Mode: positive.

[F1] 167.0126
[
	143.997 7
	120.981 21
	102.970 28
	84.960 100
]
Likely inorganic or metal-containing ion. Estimated probability 0.80. It comes off at 1.8 min.

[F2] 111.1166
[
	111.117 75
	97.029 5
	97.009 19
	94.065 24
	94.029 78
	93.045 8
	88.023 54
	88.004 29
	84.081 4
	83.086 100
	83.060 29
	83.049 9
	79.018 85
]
Ion formula C8H15+; adduct and structure open. This scan alone may not settle the call. It comes off at 1.8 min.

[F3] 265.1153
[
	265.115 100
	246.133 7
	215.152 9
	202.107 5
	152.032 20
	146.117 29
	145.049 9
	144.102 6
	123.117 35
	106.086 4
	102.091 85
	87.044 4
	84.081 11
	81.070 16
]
C11H18N2NaO4+; most likely C11H18N2O4 as [M+Na]+. No structure assigned. Estimated probability 0.76. It comes off at 1.8 min.
Peak assignments: m/z 265.115 C11H18N2NaO4+ precursor | m/z 202.107 C9H16NO4+ (C2H2NNa lost) | m/z 152.032 C5H7NNaO3+ (C6H11NO lost) | m/z 146.117 C7H16NO2+ (C4H2NNaO2 lost) | m/z 145.049 C6H9O4+ (C5H9N2Na lost) | m/z 144.102 C7H14NO2+ (C4H4NNaO2 lost) | m/z 123.117 C9H15+ (C2H3N2NaO4 lost) | m/z 106.086 C4H12NO2+ (C7H6NNaO2 lost) | m/z 102.091 C5H12NO+ (C6H6NNaO3 lost) | m/z 87.044 C4H7O2+ (C7H11N2NaO2 lost) | m/z 84.081 C5H10N+ (C6H8NNaO4 lost) | m/z 81.070 C6H9+ (C5H9N2NaO4 lost)
Structure candidates for C11H18N2O4 [M+Na]+, most likely first: Pyroglutamylleucine, CC(C)CC(NC(=O)C1CCC(=O)N1)C(=O)O: 0.10 | CC(C)CC1NC(=O)C(CCC(=O)O)NC1=O: 0.07 | PyroglutamylIsoleucine, CCC(C)C(NC(=O)C1CCC(=O)N1)C(=O)O: 0.05 | other: 0.78

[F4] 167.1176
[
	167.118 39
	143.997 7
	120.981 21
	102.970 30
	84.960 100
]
Ion formula C9H15N2O+; adduct and structure open. This scan alone may not settle the call. Some main peaks are unassigned, so the spectrum may be mixed. It comes off at 1.9 min.

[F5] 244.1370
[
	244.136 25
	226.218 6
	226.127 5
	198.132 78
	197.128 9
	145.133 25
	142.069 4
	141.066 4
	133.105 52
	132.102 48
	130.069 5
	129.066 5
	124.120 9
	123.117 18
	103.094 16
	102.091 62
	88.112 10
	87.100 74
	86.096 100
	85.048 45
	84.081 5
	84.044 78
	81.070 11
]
Tentative composition C11H19N2O4+. What was isolated is the M+1 isotope of that ion. Estimated probability 0.62. It comes off at 1.9 min.

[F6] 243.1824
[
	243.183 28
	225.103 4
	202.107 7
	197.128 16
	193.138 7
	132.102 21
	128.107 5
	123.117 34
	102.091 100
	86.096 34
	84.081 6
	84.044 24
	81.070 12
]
Low-mass fragments fit 132.102 C6H14NO2+, 123.117 C9H15+, 102.091 C5H12NO+, 86.096 C5H12N+, 84.081 C5H10N+, 84.044 C4H6NO+, 81.070 C6H9+. It comes off at 1.9 min.

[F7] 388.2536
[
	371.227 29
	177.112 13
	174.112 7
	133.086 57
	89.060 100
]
Likely Octaethylene glycol, OCCOCCOCCOCCOCCOCCOCCOCCO (C16H34O9, [M+NH4]+). Class: Organooxygen compounds. Estimated probability 0.90. It comes off at 1.9 min.
Peak assignments: m/z 371.227 C16H35O9+ (NH3 lost) | m/z 177.112 C8H17O4+ (piece *CCOCCOCCOCCO) | m/z 174.112 C8H16NO3+ | m/z 133.086 C6H13O3+ (piece *CCOCCOCCO) | m/z 89.060 C4H9O2+ (piece *CCOCCO)
Structure candidates for C16H34O9 [M+NH4]+, most likely first: Octaethylene glycol, OCCOCCOCCOCCOCCOCCOCCOCCO: 0.90 | other: 0.10

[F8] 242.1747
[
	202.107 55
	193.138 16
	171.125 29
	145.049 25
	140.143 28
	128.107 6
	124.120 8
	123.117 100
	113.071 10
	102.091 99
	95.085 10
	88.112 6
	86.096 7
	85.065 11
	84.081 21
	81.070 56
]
Tentative composition C13H24NO3+. This ion alone may not settle the call. Estimated probability 0.81. It comes off at 2.0 min.
Peak assignments: m/z 123.117 C9H15+ (C4H9NO3 lost) | m/z 95.085 C7H11+ (C6H13NO3 lost) | m/z 85.065 C5H9O+ (C8H15NO2 lost) | m/z 81.070 C6H9+ (C7H15NO3 lost)

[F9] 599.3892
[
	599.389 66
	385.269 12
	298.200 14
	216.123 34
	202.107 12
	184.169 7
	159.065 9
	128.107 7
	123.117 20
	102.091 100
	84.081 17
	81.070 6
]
Formula candidates: C31H55N2O9+ (score 0.57, explains 100%). Under C31H55N2O9+: fragment formulas: 385.269 C20H37N2O5+, 298.200 C16H28NO4+, 216.123 C10H18NO4+, 202.107 C9H16NO4+, 184.169 C11H22NO+, 159.065 C7H11O4+, 128.107 C7H14NO+, 123.117 C9H15+, 102.091 C5H12NO+, 84.081 C5H10N+, 81.070 C6H9+. It comes off at 2.1 min.

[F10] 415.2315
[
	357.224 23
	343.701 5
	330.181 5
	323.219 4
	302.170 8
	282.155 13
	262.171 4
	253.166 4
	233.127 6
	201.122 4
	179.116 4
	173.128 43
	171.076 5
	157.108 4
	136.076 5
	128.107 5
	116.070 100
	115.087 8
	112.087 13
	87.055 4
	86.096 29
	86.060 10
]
Tentative composition C20H32N4NaO4+. This ion alone may not settle the call. Estimated probability 0.50. It comes off at 2.1 min.
Peak assignments: m/z 330.181 C18H24N3O3+ (C2H8NNaO lost) | m/z 233.127 C13H17N2O2+ (C7H15N2NaO2 lost) | m/z 201.122 C9H17N2O3+ | m/z 179.116 C8H16N2NaO+ | m/z 173.128 C8H17N2O2+ | m/z 171.076 C7H11N2O3+ | m/z 157.108 C6H13N4O+ | m/z 136.076 C8H10NO+ | m/z 128.107 C7H14NO+ | m/z 116.070 C5H10NO2+ | m/z 115.087 C5H11N2O+ | m/z 112.087 C5H10N3+ | m/z 87.055 C3H7N2O+ | m/z 86.096 C5H12N+ | m/z 86.060 C4H8NO+

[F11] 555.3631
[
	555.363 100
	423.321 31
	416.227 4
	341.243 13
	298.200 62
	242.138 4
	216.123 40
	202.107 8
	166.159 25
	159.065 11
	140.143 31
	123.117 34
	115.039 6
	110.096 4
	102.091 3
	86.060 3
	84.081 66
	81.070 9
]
C29H51N2O8+; most likely C29H50N2O8 as [M+H]+. No structure assigned. Estimated probability 0.88. It comes off at 2.1 min.
Peak assignments: m/z 555.363 C29H51N2O8+ precursor | m/z 423.321 C24H43N2O4+ (C5H8O4 lost) | m/z 416.227 C20H34NO8+ (C9H17N lost) | m/z 341.243 C18H33N2O4+ | m/z 298.200 C16H28NO4+ | m/z 242.138 C12H20NO4+ | m/z 216.123 C10H18NO4+ | m/z 202.107 C9H16NO4+ | m/z 166.159 C11H20N+ | m/z 159.065 C7H11O4+ | m/z 140.143 C9H18N+ | m/z 123.117 C9H15+ | m/z 115.039 C5H7O3+ | m/z 110.096 C7H12N+ | m/z 102.091 C5H12NO+ | m/z 86.060 C4H8NO+ | m/z 84.081 C5H10N+ | m/z 81.070 C6H9+

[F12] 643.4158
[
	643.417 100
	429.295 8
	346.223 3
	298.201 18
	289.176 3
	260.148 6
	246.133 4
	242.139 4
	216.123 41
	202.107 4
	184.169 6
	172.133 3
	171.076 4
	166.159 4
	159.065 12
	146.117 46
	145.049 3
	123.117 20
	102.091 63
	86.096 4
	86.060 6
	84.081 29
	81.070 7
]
Tentative composition C33H59N2O10+. Estimated probability 0.59. It comes off at 2.1 min.
Peak assignments: m/z 643.417 C33H59N2O10+ precursor | m/z 429.295 C22H41N2O6+ | m/z 346.223 C17H32NO6+ | m/z 298.201 C16H28NO4+ | m/z 289.176 C13H25N2O5+ | m/z 260.148 C12H22NO5+ | m/z 246.133 C11H20NO5+ | m/z 242.139 C12H20NO4+ | m/z 216.123 C10H18NO4+ | m/z 202.107 C9H16NO4+ | m/z 184.169 C11H22NO+ | m/z 172.133 C9H18NO2+ | m/z 171.076 C7H11N2O3+ | m/z 166.159 C11H20N+ | m/z 159.065 C7H11O4+ | m/z 146.117 C7H16NO2+ | m/z 145.049 C6H9O4+ | m/z 123.117 C9H15+ | m/z 102.091 C5H12NO+ | m/z 86.096 C5H12N+ | m/z 86.060 C4H8NO+ | m/z 84.081 C5H10N+ | m/z 81.070 C6H9+

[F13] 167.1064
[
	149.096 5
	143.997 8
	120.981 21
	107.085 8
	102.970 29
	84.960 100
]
Tentative composition C10H15O2+. Possibly formed in the source. Some main peaks are unassigned, so the spectrum may be mixed. It comes off at 2.2 min.

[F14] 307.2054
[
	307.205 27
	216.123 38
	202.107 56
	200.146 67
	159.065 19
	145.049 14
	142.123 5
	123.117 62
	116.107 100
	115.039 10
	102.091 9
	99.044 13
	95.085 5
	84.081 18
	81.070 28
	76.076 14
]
Low-mass fragments fit 142.123 C8H16NO+, 123.117 C9H15+, 116.107 C6H14NO+, 102.091 C5H12NO+, 99.044 C5H7O2+, 84.081 C5H10N+, 81.070 C6H9+, 76.076 C3H10NO+. It comes off at 2.2 min.

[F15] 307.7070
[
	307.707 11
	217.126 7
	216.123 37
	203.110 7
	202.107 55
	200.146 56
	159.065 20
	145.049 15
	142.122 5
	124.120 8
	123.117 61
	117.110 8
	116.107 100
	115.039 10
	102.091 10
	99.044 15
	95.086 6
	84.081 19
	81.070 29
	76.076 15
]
Low-mass fragments fit 102.091 C5H12NO+, 99.044 C5H7O2+, 95.086 C7H11+, 84.081 C5H10N+, 81.070 C6H9+, 76.076 C3H10NO+. It comes off at 2.2 min.

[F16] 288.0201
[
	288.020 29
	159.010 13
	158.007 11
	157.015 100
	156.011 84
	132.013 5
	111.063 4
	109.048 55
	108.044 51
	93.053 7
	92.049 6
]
Likely Cc1onc(NS(=O)(=O)c2ccc(N)cc2)c1Cl (C10H10ClN3O3S, [M+H]+). Estimated probability 0.73. It comes off at 2.2 min.
Peak assignments: m/z 288.020 C10H11ClN3O3S+ precursor | m/z 159.010 C6H7O3S+ (C4H4ClN3 lost) | m/z 156.011 C6H6NO2S+ (piece *S(=O)(=O)c1ccc(N)cc1) | m/z 108.044 C6H6NO+ (C4H5ClN2O2S lost) | m/z 92.049 C6H6N+ (piece *c1ccc(N)cc1)
Structure candidates for C10H10ClN3O3S [M+H]+, most likely first: Cc1onc(NS(=O)(=O)c2ccc(N)cc2)c1Cl: 0.73 | other: 0.27

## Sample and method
Organism: Homo sapiens
Instrument: Q Exactive
Sample: method: C18 reverse phase, ESI positive, Q Exactive; clinical group: no disease reported; extract: methanol-water (1:1); material: tooth powder
Study: phase2 1000 teeth
